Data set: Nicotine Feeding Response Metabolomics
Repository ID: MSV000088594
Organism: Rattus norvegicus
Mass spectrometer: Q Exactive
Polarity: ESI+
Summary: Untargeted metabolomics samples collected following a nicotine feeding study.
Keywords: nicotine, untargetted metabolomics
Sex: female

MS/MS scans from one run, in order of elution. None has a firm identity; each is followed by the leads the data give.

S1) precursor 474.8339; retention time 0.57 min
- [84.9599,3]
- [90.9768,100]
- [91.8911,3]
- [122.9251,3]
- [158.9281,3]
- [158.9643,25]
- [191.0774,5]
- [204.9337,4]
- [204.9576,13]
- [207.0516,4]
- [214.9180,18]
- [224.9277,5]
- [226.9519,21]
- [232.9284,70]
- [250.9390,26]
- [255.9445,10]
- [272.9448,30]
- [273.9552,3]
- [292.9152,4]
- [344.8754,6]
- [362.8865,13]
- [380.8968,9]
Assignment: Likely inorganic or metal-containing ion.

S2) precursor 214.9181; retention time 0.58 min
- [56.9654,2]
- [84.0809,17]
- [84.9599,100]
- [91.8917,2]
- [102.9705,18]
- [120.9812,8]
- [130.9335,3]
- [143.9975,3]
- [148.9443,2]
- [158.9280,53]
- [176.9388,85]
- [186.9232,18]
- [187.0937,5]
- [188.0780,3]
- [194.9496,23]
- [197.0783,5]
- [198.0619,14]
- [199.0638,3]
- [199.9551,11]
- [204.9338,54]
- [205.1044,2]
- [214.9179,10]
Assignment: Likely inorganic or metal-containing ion.

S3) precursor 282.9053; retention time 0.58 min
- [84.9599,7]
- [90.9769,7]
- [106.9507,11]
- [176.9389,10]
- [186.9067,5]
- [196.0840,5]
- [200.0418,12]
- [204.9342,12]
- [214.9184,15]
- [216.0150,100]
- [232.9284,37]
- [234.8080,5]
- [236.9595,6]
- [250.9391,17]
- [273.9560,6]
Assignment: Likely inorganic or metal-containing ion.
